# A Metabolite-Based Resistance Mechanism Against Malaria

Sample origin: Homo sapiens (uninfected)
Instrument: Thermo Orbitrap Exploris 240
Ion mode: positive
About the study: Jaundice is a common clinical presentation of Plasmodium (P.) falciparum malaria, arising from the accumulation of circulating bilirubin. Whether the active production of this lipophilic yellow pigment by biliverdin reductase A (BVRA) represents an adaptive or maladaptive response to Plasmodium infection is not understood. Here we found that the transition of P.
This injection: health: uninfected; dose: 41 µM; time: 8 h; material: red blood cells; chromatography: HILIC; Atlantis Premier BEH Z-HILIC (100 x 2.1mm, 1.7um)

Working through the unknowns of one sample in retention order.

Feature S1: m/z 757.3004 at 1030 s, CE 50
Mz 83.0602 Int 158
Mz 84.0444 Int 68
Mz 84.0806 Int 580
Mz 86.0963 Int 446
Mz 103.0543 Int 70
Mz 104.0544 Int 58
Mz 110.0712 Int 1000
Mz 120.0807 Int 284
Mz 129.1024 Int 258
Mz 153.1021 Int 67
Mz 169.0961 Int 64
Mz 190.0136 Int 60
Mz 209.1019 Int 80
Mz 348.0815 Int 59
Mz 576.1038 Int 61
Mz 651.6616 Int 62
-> No confident match or formula. The spectrum may be mixed.

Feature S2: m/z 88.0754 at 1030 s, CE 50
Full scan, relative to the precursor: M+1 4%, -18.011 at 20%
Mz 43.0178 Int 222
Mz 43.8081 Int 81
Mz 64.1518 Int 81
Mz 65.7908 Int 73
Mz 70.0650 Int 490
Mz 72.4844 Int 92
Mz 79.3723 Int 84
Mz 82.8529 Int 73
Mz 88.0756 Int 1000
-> Ion C4H10NO+, likely [M+H]+ of C4H9NO; structure open.
Candidates for C4H9NO [M+H]+, with the chance of each: Dimethylacetamide, CC(=O)N(C)C 0.24; 3-aminobutan-2-one, CC(=O)C(C)N 0.07; pyrrolidin-3-ol, OC1CCNC1 0.04; 2-(1-Aziridinyl)ethanol, OCCN1CC1 0.03; not listed 0.62
Peaks: 88.0756: C4H10NO+ (precursor); 70.0650: C4H8N+ (loss of H2O); 43.0178: C2H3O+ (loss of C2H7N)

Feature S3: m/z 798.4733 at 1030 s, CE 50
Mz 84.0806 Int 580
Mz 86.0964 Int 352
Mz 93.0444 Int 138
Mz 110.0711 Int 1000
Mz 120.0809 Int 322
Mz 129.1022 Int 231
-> No annotation. The spectrum may be mixed.

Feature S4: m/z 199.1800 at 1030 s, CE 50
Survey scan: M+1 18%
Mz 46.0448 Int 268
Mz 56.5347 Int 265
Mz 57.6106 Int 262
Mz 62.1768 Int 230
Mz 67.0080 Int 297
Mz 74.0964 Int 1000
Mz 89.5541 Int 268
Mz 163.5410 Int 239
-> Best ion formula, uncertain: C11H23N2O+. Much of the strong signal is not assigned to this ion.

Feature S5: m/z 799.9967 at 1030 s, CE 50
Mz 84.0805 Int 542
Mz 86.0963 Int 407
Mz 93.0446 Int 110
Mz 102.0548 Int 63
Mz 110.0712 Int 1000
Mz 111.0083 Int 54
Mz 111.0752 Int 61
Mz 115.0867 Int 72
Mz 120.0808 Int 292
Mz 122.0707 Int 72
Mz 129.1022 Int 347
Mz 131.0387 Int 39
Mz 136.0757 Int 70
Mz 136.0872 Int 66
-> No annotation. The spectrum may be mixed.

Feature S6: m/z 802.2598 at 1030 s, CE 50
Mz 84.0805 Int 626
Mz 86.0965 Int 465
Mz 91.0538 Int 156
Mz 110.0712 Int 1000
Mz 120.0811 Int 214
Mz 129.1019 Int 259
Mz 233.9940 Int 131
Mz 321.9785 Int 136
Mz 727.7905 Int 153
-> No annotation. The spectrum may be mixed.

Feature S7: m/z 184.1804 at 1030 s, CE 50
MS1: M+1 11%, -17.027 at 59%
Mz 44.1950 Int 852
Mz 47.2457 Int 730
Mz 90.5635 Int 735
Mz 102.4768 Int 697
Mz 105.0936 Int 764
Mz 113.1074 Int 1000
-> The ion is C10H22N3+. This scan alone may not settle the call. Much of the strong signal is not assigned to this ion.

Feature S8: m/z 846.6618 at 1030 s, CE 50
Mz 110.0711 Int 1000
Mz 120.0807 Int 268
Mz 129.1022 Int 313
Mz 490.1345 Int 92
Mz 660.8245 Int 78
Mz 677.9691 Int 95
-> Unassigned.

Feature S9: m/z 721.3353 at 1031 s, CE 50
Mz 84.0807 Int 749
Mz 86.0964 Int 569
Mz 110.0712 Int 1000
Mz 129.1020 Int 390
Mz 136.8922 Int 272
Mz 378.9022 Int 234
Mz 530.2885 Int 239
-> Unknown. The spectrum may be mixed.

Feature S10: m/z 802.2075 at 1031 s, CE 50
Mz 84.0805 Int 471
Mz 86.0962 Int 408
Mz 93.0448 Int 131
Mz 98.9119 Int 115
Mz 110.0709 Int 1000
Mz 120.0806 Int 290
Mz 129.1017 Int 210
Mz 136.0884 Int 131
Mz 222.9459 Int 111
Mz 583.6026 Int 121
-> No annotation.

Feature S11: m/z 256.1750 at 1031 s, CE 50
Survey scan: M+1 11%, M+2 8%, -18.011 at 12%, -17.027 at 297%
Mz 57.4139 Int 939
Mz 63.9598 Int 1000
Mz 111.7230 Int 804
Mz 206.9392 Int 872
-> The ion is C10H26NO6+. Another ion of the same compound would help confirm this. Much of the strong signal is not assigned to this ion.

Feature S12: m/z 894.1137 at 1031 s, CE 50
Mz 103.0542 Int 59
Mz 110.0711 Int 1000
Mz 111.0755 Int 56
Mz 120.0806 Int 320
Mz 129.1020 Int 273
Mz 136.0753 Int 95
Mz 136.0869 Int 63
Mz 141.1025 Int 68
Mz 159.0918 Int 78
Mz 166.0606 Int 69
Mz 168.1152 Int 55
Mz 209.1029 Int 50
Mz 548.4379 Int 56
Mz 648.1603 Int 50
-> Unassigned.

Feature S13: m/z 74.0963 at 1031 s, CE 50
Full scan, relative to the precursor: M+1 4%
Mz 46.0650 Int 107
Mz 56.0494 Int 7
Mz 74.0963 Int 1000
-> The ion is C4H12N+. May be an in-source fragment.
Peaks: 74.0963: C4H12N+ (precursor); 46.0650: C2H8N+ (loss of C2H4)

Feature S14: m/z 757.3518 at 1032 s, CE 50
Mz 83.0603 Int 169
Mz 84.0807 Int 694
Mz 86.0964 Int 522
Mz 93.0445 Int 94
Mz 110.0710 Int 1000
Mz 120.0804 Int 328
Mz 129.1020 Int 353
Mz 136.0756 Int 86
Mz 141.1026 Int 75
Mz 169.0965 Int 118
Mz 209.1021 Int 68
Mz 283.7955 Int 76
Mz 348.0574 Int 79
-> Unknown. The spectrum may be mixed.

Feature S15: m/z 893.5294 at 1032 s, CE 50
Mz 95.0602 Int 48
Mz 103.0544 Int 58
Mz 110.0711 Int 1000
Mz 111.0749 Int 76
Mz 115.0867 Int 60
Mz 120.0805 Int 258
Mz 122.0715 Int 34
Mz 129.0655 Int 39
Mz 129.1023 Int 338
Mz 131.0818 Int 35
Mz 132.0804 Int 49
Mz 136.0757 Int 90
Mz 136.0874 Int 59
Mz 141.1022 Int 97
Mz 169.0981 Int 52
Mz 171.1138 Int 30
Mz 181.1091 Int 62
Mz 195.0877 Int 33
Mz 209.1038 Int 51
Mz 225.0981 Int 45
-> Unassigned. The spectrum may be mixed.

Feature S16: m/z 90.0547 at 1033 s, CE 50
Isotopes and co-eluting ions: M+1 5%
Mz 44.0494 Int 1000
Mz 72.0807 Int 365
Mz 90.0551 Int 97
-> [M+H]+ of C3H7NO2; best candidate, uncertain: Alanine, CC(N)C(=O)O.
Candidates for C3H7NO2 [M+H]+, with the chance of each: Alanine, CC(N)C(=O)O 0.51; Sarcosine, CNCC(=O)O 0.13; not listed 0.36
Peaks: 90.0551: C3H8NO2+ (precursor); 44.0494: C2H6N+ (loss of CH2O2)
